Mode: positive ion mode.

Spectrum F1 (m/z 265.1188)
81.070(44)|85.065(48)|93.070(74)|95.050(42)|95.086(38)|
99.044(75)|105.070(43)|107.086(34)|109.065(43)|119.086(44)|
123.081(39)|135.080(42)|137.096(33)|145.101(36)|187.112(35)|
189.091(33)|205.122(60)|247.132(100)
Ion formula C13H17N2O4+; adduct and structure open. Class: Carboxylic acids and derivatives. This scan alone may not settle the call. Retention 237 s.
Annotated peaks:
- 81.070 C6H9+ (loss of C7H8N2O4)
- 85.065 C5H9O+ (loss of C8H8N2O3)
- 93.070 C7H9+ (loss of C6H8N2O4)
- 95.050 C6H7O+ (loss of C7H10N2O3)
- 95.086 C7H11+ (loss of C6H6N2O4)
- 99.044 C5H7O2+ (loss of C8H10N2O2)
- 105.070 C8H9+ (loss of C5H8N2O4)
- 107.086 C8H11+ (loss of C5H6N2O4)
- 109.065 C7H9O+ (loss of C6H8N2O3)
- 119.086 C9H11+ (loss of C4H6N2O4)
- 123.081 C8H11O+ (loss of C5H6N2O3)
- 135.080 C9H11O+ (loss of C4H6N2O3)
- 137.096 C9H13O+ (loss of C4H4N2O3)
- 145.101 C11H13+ (loss of C2H4N2O4)
- 189.091 C12H13O2+ (loss of CH4N2O2)

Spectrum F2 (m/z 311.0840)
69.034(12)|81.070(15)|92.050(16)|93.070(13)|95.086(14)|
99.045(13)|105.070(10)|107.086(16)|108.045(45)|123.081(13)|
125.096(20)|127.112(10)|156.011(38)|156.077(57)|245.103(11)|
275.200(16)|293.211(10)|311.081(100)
[M+H]+ of C12H14N4O4S; probably Sulfadimethoxine, COc1cc(NS(=O)(=O)c2ccc(N)cc2)nc(OC)n1 or a near isomer. Retention 237 s.
Chance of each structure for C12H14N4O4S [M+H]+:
- Sulfadimethoxine, COc1cc(NS(=O)(=O)c2ccc(N)cc2)nc(OC)n1 (0.35)
- Sulfadoxine, COc1ncnc(NS(=O)(=O)c2ccc(N)cc2)c1OC (0.11)
- sulphamoprine, COc1cc(OC)nc(NS(=O)(=O)c2ccc(N)cc2)n1 (0.04)
- other (0.50)
Annotated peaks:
- 69.034 C4H5O+
- 81.070 C6H9+
- 92.050 C6H6N+
- 93.070 C7H9+
- 95.086 C7H11+
- 99.045 C5H7O2+
- 105.070 C8H9+
- 107.086 C8H11+
- 108.045 C6H6NO+
- 123.081 C8H11O+ (loss of C4H4N4O3S)
- 125.096 C8H13O+ (loss of C4H2N4O3S)
- 156.011 C6H6NO2S+ (loss of C6H9N3O2)
- 156.077 C6H10N3O2+ (loss of C6H5NO2S)
- 245.103 C12H13N4O2+ (loss of H2O2S)
- 311.081 C12H15N4O4S+ precursor

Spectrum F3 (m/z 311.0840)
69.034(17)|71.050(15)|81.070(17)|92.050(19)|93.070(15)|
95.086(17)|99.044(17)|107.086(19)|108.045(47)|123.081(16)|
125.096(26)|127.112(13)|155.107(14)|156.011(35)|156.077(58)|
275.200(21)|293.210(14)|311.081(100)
[M+H]+ of C12H14N4O4S; a weak lead is Sulfadimethoxine, COc1cc(NS(=O)(=O)c2ccc(N)cc2)nc(OC)n1 or something close to it. Retention 238 s.
Chance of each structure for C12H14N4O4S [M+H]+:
- Sulfadimethoxine, COc1cc(NS(=O)(=O)c2ccc(N)cc2)nc(OC)n1 (0.45)
- Sulfadoxine, COc1ncnc(NS(=O)(=O)c2ccc(N)cc2)c1OC (0.09)
- other (0.46)
Annotated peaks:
- 69.034 C4H5O+
- 71.050 C4H7O+
- 81.070 C6H9+
- 92.050 C6H6N+
- 93.070 C7H9+
- 95.086 C7H11+
- 99.044 C5H7O2+
- 107.086 C8H11+
- 108.045 C6H6NO+
- 123.081 C8H11O+ (loss of C4H4N4O3S)
- 125.096 C8H13O+ (loss of C4H2N4O3S)
- 155.107 C9H15O2+ (loss of C3N4O2S)
- 156.011 C6H6NO2S+ (loss of C6H9N3O2)
- 156.077 C6H10N3O2+ (loss of C6H5NO2S)
- 311.081 C12H15N4O4S+ precursor

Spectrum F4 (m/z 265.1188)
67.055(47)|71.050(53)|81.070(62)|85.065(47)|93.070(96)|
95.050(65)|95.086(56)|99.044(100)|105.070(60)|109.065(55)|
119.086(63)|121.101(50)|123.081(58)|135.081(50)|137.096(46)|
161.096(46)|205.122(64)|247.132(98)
[M+H]+ of C13H16N2O4, probably Phenylacetylglutamine, NC(=O)CCC(NC(=O)Cc1ccccc1)C(=O)O. Class: Carboxylic acids and derivatives. This scan alone may not settle the call. Retention 238 s.
Chance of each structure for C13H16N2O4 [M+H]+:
- Phenylacetylglutamine, NC(=O)CCC(NC(=O)Cc1ccccc1)C(=O)O (0.75)
- 2-amino-5-oxo-5-[(2-phenylacetyl)amino]pentanoic acid, NC(CCC(=O)NC(=O)Cc1ccccc1)C(=O)O (0.03)
- other (0.22)
Annotated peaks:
- 67.055 C5H7+ (loss of C8H10N2O4)
- 71.050 C4H7O+ (loss of C9H10N2O3)
- 81.070 C6H9+ (loss of C7H8N2O4)
- 85.065 C5H9O+ (loss of C8H8N2O3)
- 93.070 C7H9+ (piece *Cc1ccccc1)
- 95.050 C6H7O+ (loss of C7H10N2O3)
- 95.086 C7H11+ (loss of C6H6N2O4)
- 99.044 C5H7O2+ (loss of C8H10N2O2)
- 105.070 C8H9+ (loss of C5H8N2O4)
- 109.065 C7H9O+ (loss of C6H8N2O3)
- 119.086 C9H11+ (loss of C4H6N2O4)
- 121.101 C9H13+ (loss of C4H4N2O4)
- 123.081 C8H11O+ (loss of C5H6N2O3)
- 135.081 C9H11O+ (loss of C4H6N2O3)
- 137.096 C9H13O+ (loss of C4H4N2O3)
- 161.096 C11H13O+ (loss of C2H4N2O3)

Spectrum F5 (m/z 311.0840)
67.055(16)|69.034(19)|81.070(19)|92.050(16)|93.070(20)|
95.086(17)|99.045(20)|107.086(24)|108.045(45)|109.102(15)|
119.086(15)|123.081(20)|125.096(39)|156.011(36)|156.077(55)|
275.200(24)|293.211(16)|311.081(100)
[M+H]+ of C12H14N4O4S; a weak lead is Sulfadimethoxine, COc1cc(NS(=O)(=O)c2ccc(N)cc2)nc(OC)n1 or something close to it. Retention 238 s.
Chance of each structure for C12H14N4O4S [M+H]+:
- Sulfadimethoxine, COc1cc(NS(=O)(=O)c2ccc(N)cc2)nc(OC)n1 (0.45)
- Sulfadoxine, COc1ncnc(NS(=O)(=O)c2ccc(N)cc2)c1OC (0.09)
- other (0.46)
Annotated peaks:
- 67.055 C5H7+
- 69.034 C4H5O+
- 81.070 C6H9+
- 92.050 C6H6N+
- 93.070 C7H9+
- 95.086 C7H11+
- 99.045 C5H7O2+
- 107.086 C8H11+
- 108.045 C6H6NO+
- 109.102 C8H13+
- 119.086 C9H11+ (loss of C3H4N4O4S)
- 123.081 C8H11O+ (loss of C4H4N4O3S)
- 125.096 C8H13O+ (loss of C4H2N4O3S)
- 156.011 C6H6NO2S+ (loss of C6H9N3O2)
- 156.077 C6H10N3O2+ (loss of C6H5NO2S)
- 311.081 C12H15N4O4S+ precursor

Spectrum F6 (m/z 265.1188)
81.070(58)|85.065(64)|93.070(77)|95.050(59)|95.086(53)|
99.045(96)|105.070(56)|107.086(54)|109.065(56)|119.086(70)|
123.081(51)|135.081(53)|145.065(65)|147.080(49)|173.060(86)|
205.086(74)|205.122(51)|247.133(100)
Tentative composition C13H17N2O4+. Retention 239 s.
Annotated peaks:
- 81.070 C6H9+ (loss of C7H8N2O4)
- 85.065 C5H9O+ (loss of C8H8N2O3)
- 93.070 C7H9+ (loss of C6H8N2O4)
- 95.050 C6H7O+ (loss of C7H10N2O3)
- 95.086 C7H11+ (loss of C6H6N2O4)
- 99.045 C5H7O2+ (loss of C8H10N2O2)
- 105.070 C8H9+ (loss of C5H8N2O4)
- 107.086 C8H11+ (loss of C5H6N2O4)
- 109.065 C7H9O+ (loss of C6H8N2O3)
- 119.086 C9H11+ (loss of C4H6N2O4)
- 123.081 C8H11O+ (loss of C5H6N2O3)
- 135.081 C9H11O+ (loss of C4H6N2O3)
- 145.065 C10H9O+ (loss of C3H8N2O3)
- 147.080 C10H11O+ (loss of C3H6N2O3)
- 173.060 C11H9O2+ (loss of C2H8N2O2)
- 205.086 C12H13O3+ (loss of CH4N2O)

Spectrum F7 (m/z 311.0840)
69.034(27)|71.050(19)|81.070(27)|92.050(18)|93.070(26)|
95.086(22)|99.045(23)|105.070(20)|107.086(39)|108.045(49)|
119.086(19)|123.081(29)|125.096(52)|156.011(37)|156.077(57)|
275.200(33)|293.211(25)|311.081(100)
[M+H]+ of C12H14N4O4S; a weak lead is Sulfadimethoxine, COc1cc(NS(=O)(=O)c2ccc(N)cc2)nc(OC)n1 or something close to it. This scan alone may not settle the call. Retention 239 s.
Chance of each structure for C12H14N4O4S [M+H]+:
- Sulfadimethoxine, COc1cc(NS(=O)(=O)c2ccc(N)cc2)nc(OC)n1 (0.27)
- Sulfadoxine, COc1ncnc(NS(=O)(=O)c2ccc(N)cc2)c1OC (0.06)
- sulphamoprine, COc1cc(OC)nc(NS(=O)(=O)c2ccc(N)cc2)n1 (0.04)
- other (0.63)
Annotated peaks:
- 69.034 C4H5O+
- 71.050 C4H7O+
- 81.070 C6H9+
- 92.050 C6H6N+
- 93.070 C7H9+
- 95.086 C7H11+
- 99.045 C5H7O2+
- 105.070 C8H9+
- 107.086 C8H11+
- 108.045 C6H6NO+
- 119.086 C9H11+ (loss of C3H4N4O4S)
- 123.081 C8H11O+ (loss of C4H4N4O3S)
- 125.096 C8H13O+ (loss of C4H2N4O3S)
- 156.011 C6H6NO2S+ (loss of C6H9N3O2)
- 156.077 C6H10N3O2+ (loss of C6H5NO2S)
- 311.081 C12H15N4O4S+ precursor

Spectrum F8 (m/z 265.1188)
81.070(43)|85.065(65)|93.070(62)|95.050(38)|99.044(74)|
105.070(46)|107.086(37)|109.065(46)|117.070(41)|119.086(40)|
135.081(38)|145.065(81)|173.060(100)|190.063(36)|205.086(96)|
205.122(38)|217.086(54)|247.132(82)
Tentative composition C13H17N2O4+. Retention 239 s.
Annotated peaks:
- 81.070 C6H9+ (loss of C7H8N2O4)
- 85.065 C5H9O+ (loss of C8H8N2O3)
- 93.070 C7H9+ (loss of C6H8N2O4)
- 95.050 C6H7O+ (loss of C7H10N2O3)
- 99.044 C5H7O2+ (loss of C8H10N2O2)
- 105.070 C8H9+ (loss of C5H8N2O4)
- 107.086 C8H11+ (loss of C5H6N2O4)
- 109.065 C7H9O+ (loss of C6H8N2O3)
- 117.070 C9H9+ (loss of C4H8N2O4)
- 119.086 C9H11+ (loss of C4H6N2O4)
- 135.081 C9H11O+ (loss of C4H6N2O3)
- 145.065 C10H9O+ (loss of C3H8N2O3)
- 173.060 C11H9O2+ (loss of C2H8N2O2)
- 190.063 C11H10O3+•
- 205.086 C12H13O3+ (loss of CH4N2O)

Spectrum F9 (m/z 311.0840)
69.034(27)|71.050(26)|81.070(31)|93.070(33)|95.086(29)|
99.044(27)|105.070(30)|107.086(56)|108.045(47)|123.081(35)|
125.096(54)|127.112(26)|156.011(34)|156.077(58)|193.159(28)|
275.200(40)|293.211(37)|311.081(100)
[M+H]+ of C12H14N4O4S; a weak lead is Sulfadimethoxine, COc1cc(NS(=O)(=O)c2ccc(N)cc2)nc(OC)n1 or something close to it. This scan alone may not settle the call. Retention 239 s.
Chance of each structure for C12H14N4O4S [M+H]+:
- Sulfadimethoxine, COc1cc(NS(=O)(=O)c2ccc(N)cc2)nc(OC)n1 (0.31)
- Sulfadoxine, COc1ncnc(NS(=O)(=O)c2ccc(N)cc2)c1OC (0.06)
- sulphamoprine, COc1cc(OC)nc(NS(=O)(=O)c2ccc(N)cc2)n1 (0.05)
- other (0.58)
Annotated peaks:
- 69.034 C4H5O+
- 71.050 C4H7O+
- 81.070 C6H9+
- 93.070 C7H9+
- 95.086 C7H11+
- 99.044 C5H7O2+
- 105.070 C8H9+
- 107.086 C8H11+
- 108.045 C6H6NO+
- 123.081 C8H11O+ (loss of C4H4N4O3S)
- 125.096 C8H13O+ (loss of C4H2N4O3S)
- 156.011 C6H6NO2S+ (loss of C6H9N3O2)
- 156.077 C6H10N3O2+ (loss of C6H5NO2S)
- 311.081 C12H15N4O4S+ precursor

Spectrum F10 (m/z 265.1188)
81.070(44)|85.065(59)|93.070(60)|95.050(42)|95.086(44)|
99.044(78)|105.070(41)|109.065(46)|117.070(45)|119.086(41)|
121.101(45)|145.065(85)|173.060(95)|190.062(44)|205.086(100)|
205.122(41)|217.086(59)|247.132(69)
Tentative composition C13H17N2O4+. Retention 240 s.
Annotated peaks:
- 81.070 C6H9+ (loss of C7H8N2O4)
- 85.065 C5H9O+ (loss of C8H8N2O3)
- 93.070 C7H9+ (loss of C6H8N2O4)
- 95.050 C6H7O+ (loss of C7H10N2O3)
- 95.086 C7H11+ (loss of C6H6N2O4)
- 99.044 C5H7O2+ (loss of C8H10N2O2)
- 105.070 C8H9+ (loss of C5H8N2O4)
- 109.065 C7H9O+ (loss of C6H8N2O3)
- 117.070 C9H9+ (loss of C4H8N2O4)
- 119.086 C9H11+ (loss of C4H6N2O4)
- 121.101 C9H13+ (loss of C4H4N2O4)
- 145.065 C10H9O+ (loss of C3H8N2O3)
- 173.060 C11H9O2+ (loss of C2H8N2O2)
- 190.062 C11H10O3+•
- 205.086 C12H13O3+ (loss of CH4N2O)

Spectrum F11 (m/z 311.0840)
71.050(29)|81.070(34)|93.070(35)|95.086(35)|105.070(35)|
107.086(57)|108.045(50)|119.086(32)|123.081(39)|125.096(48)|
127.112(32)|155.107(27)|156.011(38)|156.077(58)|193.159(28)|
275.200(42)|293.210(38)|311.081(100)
[M+H]+ of C12H14N4O4S; probably Sulfadimethoxine, COc1cc(NS(=O)(=O)c2ccc(N)cc2)nc(OC)n1 or a near isomer. This scan alone may not settle the call. Retention 240 s.
Chance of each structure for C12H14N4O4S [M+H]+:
- Sulfadimethoxine, COc1cc(NS(=O)(=O)c2ccc(N)cc2)nc(OC)n1 (0.31)
- Sulfadoxine, COc1ncnc(NS(=O)(=O)c2ccc(N)cc2)c1OC (0.06)
- sulphamoprine, COc1cc(OC)nc(NS(=O)(=O)c2ccc(N)cc2)n1 (0.05)
- other (0.58)
Annotated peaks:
- 71.050 C4H7O+
- 81.070 C6H9+
- 93.070 C7H9+
- 95.086 C7H11+
- 105.070 C8H9+
- 107.086 C8H11+
- 108.045 C6H6NO+
- 119.086 C9H11+ (loss of C3H4N4O4S)
- 123.081 C8H11O+ (loss of C4H4N4O3S)
- 125.096 C8H13O+ (loss of C4H2N4O3S)
- 155.107 C9H15O2+ (loss of C3N4O2S)
- 156.011 C6H6NO2S+ (loss of C6H9N3O2)
- 156.077 C6H10N3O2+ (loss of C6H5NO2S)
- 311.081 C12H15N4O4S+ precursor

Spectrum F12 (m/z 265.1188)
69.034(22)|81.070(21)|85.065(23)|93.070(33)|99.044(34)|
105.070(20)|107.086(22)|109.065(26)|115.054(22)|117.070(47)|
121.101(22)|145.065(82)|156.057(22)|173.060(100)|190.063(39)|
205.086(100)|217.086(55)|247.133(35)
Tentative composition C13H17N2O4+. Retention 240 s.
Annotated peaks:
- 69.034 C4H5O+ (loss of C9H12N2O3)
- 81.070 C6H9+ (loss of C7H8N2O4)
- 85.065 C5H9O+ (loss of C8H8N2O3)
- 93.070 C7H9+ (loss of C6H8N2O4)
- 99.044 C5H7O2+ (loss of C8H10N2O2)
- 105.070 C8H9+ (loss of C5H8N2O4)
- 107.086 C8H11+ (loss of C5H6N2O4)
- 109.065 C7H9O+ (loss of C6H8N2O3)
- 115.054 C9H7+ (loss of C4H10N2O4)
- 117.070 C9H9+ (loss of C4H8N2O4)
- 121.101 C9H13+ (loss of C4H4N2O4)
- 145.065 C10H9O+ (loss of C3H8N2O3)
- 156.057 C11H8O+•
- 173.060 C11H9O2+ (loss of C2H8N2O2)
- 190.063 C11H10O3+•
- 205.086 C12H13O3+ (loss of CH4N2O)

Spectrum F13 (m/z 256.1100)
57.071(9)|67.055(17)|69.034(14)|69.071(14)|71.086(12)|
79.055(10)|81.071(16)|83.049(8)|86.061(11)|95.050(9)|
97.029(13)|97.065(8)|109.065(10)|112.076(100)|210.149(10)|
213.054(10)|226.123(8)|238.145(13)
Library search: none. Formula candidates: C13H19ClNO2+ 0.16. Small ions: 86.061 C4H8NO+, 81.071 C6H9+, 79.055 C6H7+, 71.086 C5H11+, 69.071 C5H9+, 69.034 C4H5O+, 67.055 C5H7+, 57.071 C4H9+. Retention 241 s.

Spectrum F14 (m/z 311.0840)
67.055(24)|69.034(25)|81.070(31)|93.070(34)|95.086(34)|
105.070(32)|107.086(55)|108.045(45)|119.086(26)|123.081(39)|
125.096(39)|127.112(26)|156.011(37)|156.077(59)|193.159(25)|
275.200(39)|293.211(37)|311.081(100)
[M+H]+ of C12H14N4O4S; probably Sulfadimethoxine, COc1cc(NS(=O)(=O)c2ccc(N)cc2)nc(OC)n1 or a near isomer. This scan alone may not settle the call. Retention 241 s.
Chance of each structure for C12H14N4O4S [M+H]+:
- Sulfadimethoxine, COc1cc(NS(=O)(=O)c2ccc(N)cc2)nc(OC)n1 (0.31)
- Sulfadoxine, COc1ncnc(NS(=O)(=O)c2ccc(N)cc2)c1OC (0.06)
- sulphamoprine, COc1cc(OC)nc(NS(=O)(=O)c2ccc(N)cc2)n1 (0.05)
- other (0.58)
Annotated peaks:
- 67.055 C5H7+
- 69.034 C4H5O+
- 81.070 C6H9+
- 93.070 C7H9+
- 95.086 C7H11+
- 105.070 C8H9+
- 107.086 C8H11+
- 108.045 C6H6NO+
- 119.086 C9H11+ (loss of C3H4N4O4S)
- 123.081 C8H11O+ (loss of C4H4N4O3S)
- 125.096 C8H13O+ (loss of C4H2N4O3S)
- 156.011 C6H6NO2S+ (loss of C6H9N3O2)
- 156.077 C6H10N3O2+ (loss of C6H5NO2S)
- 311.081 C12H15N4O4S+ precursor

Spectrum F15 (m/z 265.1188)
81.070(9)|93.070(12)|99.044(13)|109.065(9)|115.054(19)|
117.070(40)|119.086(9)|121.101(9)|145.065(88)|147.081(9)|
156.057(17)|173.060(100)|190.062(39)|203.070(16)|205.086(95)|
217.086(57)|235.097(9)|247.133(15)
Likely formula C13H16N2O4 ([M+H]+, ion C13H17N2O4+). Retention 241 s.
Annotated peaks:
- 81.070 C6H9+ (loss of C7H8N2O4)
- 93.070 C7H9+ (loss of C6H8N2O4)
- 99.044 C5H7O2+ (loss of C8H10N2O2)
- 109.065 C7H9O+ (loss of C6H8N2O3)
- 115.054 C9H7+ (loss of C4H10N2O4)
- 117.070 C9H9+ (loss of C4H8N2O4)
- 119.086 C9H11+ (loss of C4H6N2O4)
- 121.101 C9H13+ (loss of C4H4N2O4)
- 145.065 C10H9O+ (loss of C3H8N2O3)
- 147.081 C10H11O+ (loss of C3H6N2O3)
- 156.057 C11H8O+•
- 173.060 C11H9O2+ (loss of C2H8N2O2)
- 190.062 C11H10O3+•
- 203.070 C12H11O3+ (loss of CH6N2O)
- 205.086 C12H13O3+ (loss of CH4N2O)

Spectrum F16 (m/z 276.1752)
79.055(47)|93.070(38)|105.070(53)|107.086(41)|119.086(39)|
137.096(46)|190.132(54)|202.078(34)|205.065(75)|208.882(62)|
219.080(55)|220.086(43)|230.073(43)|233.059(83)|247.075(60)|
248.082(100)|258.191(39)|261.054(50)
Tentative composition C20H22N+. This scan alone may not settle the call. Retention 241 s.

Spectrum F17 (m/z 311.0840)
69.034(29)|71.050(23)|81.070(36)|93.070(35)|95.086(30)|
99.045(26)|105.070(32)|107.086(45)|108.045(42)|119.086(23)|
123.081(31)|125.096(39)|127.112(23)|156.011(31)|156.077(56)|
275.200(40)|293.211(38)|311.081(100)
[M+H]+ of C12H14N4O4S; probably Sulfadimethoxine, COc1cc(NS(=O)(=O)c2ccc(N)cc2)nc(OC)n1 or a near isomer. This scan alone may not settle the call. Retention 241 s.
Chance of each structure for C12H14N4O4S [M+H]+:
- Sulfadimethoxine, COc1cc(NS(=O)(=O)c2ccc(N)cc2)nc(OC)n1 (0.35)
- Sulfadoxine, COc1ncnc(NS(=O)(=O)c2ccc(N)cc2)c1OC (0.07)
- sulphamoprine, COc1cc(OC)nc(NS(=O)(=O)c2ccc(N)cc2)n1 (0.05)
- other (0.53)
Annotated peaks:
- 69.034 C4H5O+
- 71.050 C4H7O+
- 81.070 C6H9+
- 93.070 C7H9+
- 95.086 C7H11+
- 99.045 C5H7O2+
- 105.070 C8H9+
- 107.086 C8H11+
- 108.045 C6H6NO+
- 119.086 C9H11+ (loss of C3H4N4O4S)
- 123.081 C8H11O+ (loss of C4H4N4O3S)
- 125.096 C8H13O+ (loss of C4H2N4O3S)
- 156.011 C6H6NO2S+ (loss of C6H9N3O2)
- 156.077 C6H10N3O2+ (loss of C6H5NO2S)
- 311.081 C12H15N4O4S+ precursor

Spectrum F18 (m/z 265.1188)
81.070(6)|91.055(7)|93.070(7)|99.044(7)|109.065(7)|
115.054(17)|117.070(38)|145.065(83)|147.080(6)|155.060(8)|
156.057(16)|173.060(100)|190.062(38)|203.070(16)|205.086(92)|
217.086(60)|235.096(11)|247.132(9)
Likely formula C13H16N2O4 ([M+H]+, ion C13H17N2O4+). Retention 242 s.
Annotated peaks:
- 81.070 C6H9+ (loss of C7H8N2O4)
- 91.055 C7H7+ (loss of C6H10N2O4)
- 93.070 C7H9+ (loss of C6H8N2O4)
- 99.044 C5H7O2+ (loss of C8H10N2O2)
- 109.065 C7H9O+ (loss of C6H8N2O3)
- 115.054 C9H7+ (loss of C4H10N2O4)
- 117.070 C9H9+ (loss of C4H8N2O4)
- 145.065 C10H9O+ (loss of C3H8N2O3)
- 147.080 C10H11O+ (loss of C3H6N2O3)
- 155.060 C10H7N2+ (loss of C3H10O4)
- 156.057 C11H8O+•
- 173.060 C11H9O2+ (loss of C2H8N2O2)
- 190.062 C11H10O3+•
- 203.070 C12H11O3+ (loss of CH6N2O)
- 205.086 C12H13O3+ (loss of CH4N2O)

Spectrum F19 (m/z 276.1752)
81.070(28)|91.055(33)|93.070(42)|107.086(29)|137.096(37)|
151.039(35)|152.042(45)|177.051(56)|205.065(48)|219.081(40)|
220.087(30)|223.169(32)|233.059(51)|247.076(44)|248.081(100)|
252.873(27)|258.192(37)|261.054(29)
Tentative composition C20H22N+. This scan alone may not settle the call. Retention 242 s.

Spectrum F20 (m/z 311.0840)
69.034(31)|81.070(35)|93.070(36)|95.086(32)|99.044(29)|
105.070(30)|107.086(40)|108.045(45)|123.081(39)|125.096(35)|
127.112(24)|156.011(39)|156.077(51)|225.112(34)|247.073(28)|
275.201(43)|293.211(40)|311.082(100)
[M+H]+ of C12H14N4O4S; probably Sulfadimethoxine, COc1cc(NS(=O)(=O)c2ccc(N)cc2)nc(OC)n1 or a near isomer. This scan alone may not settle the call. Retention 242 s.
Chance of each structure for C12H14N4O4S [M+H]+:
- Sulfadimethoxine, COc1cc(NS(=O)(=O)c2ccc(N)cc2)nc(OC)n1 (0.35)
- Sulfadoxine, COc1ncnc(NS(=O)(=O)c2ccc(N)cc2)c1OC (0.07)
- sulphamoprine, COc1cc(OC)nc(NS(=O)(=O)c2ccc(N)cc2)n1 (0.05)
- other (0.53)
Annotated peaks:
- 69.034 C4H5O+
- 81.070 C6H9+
- 93.070 C7H9+
- 95.086 C7H11+
- 99.044 C5H7O2+
- 105.070 C8H9+
- 107.086 C8H11+
- 108.045 C6H6NO+
- 123.081 C8H11O+ (loss of C4H4N4O3S)
- 125.096 C8H13O+ (loss of C4H2N4O3S)
- 156.011 C6H6NO2S+ (loss of C6H9N3O2)
- 156.077 C6H10N3O2+ (loss of C6H5NO2S)
- 225.112 C10H15N3O3+•
- 247.073 C12H11N2O4+ (loss of H4N2S)
- 311.082 C12H15N4O4S+ precursor

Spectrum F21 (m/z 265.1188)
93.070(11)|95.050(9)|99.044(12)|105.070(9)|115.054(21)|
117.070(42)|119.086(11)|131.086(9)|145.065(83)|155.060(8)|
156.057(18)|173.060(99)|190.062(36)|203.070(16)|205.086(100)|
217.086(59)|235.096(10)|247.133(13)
Likely formula C13H16N2O4 ([M+H]+, ion C13H17N2O4+). Retention 242 s.
Annotated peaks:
- 93.070 C7H9+ (loss of C6H8N2O4)
- 95.050 C6H7O+ (loss of C7H10N2O3)
- 99.044 C5H7O2+ (loss of C8H10N2O2)
- 105.070 C8H9+ (loss of C5H8N2O4)
- 115.054 C9H7+ (loss of C4H10N2O4)
- 117.070 C9H9+ (loss of C4H8N2O4)
- 119.086 C9H11+ (loss of C4H6N2O4)
- 131.086 C10H11+ (loss of C3H6N2O4)
- 145.065 C10H9O+ (loss of C3H8N2O3)
- 155.060 C10H7N2+ (loss of C3H10O4)
- 156.057 C11H8O+•
- 173.060 C11H9O2+ (loss of C2H8N2O2)
- 190.062 C11H10O3+•
- 203.070 C12H11O3+ (loss of CH6N2O)
- 205.086 C12H13O3+ (loss of CH4N2O)

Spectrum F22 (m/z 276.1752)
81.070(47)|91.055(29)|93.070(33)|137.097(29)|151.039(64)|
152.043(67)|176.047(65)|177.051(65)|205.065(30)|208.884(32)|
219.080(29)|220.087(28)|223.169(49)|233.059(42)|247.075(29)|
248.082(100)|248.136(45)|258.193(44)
Tentative composition C20H22N+. This scan alone may not settle the call. Retention 242 s.

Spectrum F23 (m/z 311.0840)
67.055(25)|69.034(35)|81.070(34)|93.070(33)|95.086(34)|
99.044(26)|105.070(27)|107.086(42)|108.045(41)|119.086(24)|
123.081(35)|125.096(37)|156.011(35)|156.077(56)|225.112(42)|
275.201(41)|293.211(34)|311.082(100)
[M+H]+ of C12H14N4O4S; probably Sulfadimethoxine, COc1cc(NS(=O)(=O)c2ccc(N)cc2)nc(OC)n1 or a near isomer. This scan alone may not settle the call. Retention 243 s.
Chance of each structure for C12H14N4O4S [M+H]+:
- Sulfadimethoxine, COc1cc(NS(=O)(=O)c2ccc(N)cc2)nc(OC)n1 (0.31)
- Sulfadoxine, COc1ncnc(NS(=O)(=O)c2ccc(N)cc2)c1OC (0.06)
- sulphamoprine, COc1cc(OC)nc(NS(=O)(=O)c2ccc(N)cc2)n1 (0.05)
- other (0.58)
Annotated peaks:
- 67.055 C5H7+
- 69.034 C4H5O+
- 81.070 C6H9+
- 93.070 C7H9+
- 95.086 C7H11+
- 99.044 C5H7O2+
- 105.070 C8H9+
- 107.086 C8H11+
- 108.045 C6H6NO+
- 119.086 C9H11+ (loss of C3H4N4O4S)
- 123.081 C8H11O+ (loss of C4H4N4O3S)
- 125.096 C8H13O+ (loss of C4H2N4O3S)
- 156.011 C6H6NO2S+ (loss of C6H9N3O2)
- 156.077 C6H10N3O2+ (loss of C6H5NO2S)
- 225.112 C10H15N3O3+•
- 311.082 C12H15N4O4S+ precursor

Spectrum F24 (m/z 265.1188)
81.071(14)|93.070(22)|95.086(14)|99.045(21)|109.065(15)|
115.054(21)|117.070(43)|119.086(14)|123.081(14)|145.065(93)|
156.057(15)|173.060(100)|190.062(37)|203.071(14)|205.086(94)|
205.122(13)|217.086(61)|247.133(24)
Tentative composition C13H17N2O4+. Retention 243 s.
Annotated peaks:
- 81.071 C6H9+ (loss of C7H8N2O4)
- 93.070 C7H9+ (loss of C6H8N2O4)
- 95.086 C7H11+ (loss of C6H6N2O4)
- 99.045 C5H7O2+ (loss of C8H10N2O2)
- 109.065 C7H9O+ (loss of C6H8N2O3)
- 115.054 C9H7+ (loss of C4H10N2O4)
- 117.070 C9H9+ (loss of C4H8N2O4)
- 119.086 C9H11+ (loss of C4H6N2O4)
- 123.081 C8H11O+ (loss of C5H6N2O3)
- 145.065 C10H9O+ (loss of C3H8N2O3)
- 156.057 C11H8O+•
- 173.060 C11H9O2+ (loss of C2H8N2O2)
- 190.062 C11H10O3+•
- 203.071 C12H11O3+ (loss of CH6N2O)
- 205.086 C12H13O3+ (loss of CH4N2O)

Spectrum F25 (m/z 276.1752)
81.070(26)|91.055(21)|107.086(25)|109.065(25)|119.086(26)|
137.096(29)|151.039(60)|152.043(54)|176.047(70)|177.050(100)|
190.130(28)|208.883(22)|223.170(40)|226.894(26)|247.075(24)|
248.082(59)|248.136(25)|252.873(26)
Tentative composition C20H22N+. This scan alone may not settle the call. Retention 243 s.

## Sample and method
Source given for the study: chemicals
Mass spectrometer: Q Exactive Plus
Dose: 0.1 uM
Setting: Floor surface
Time: 45 min
Material: phenylacetyl L-glutamine
Title: Swabbing Project Massive Documents data
Repository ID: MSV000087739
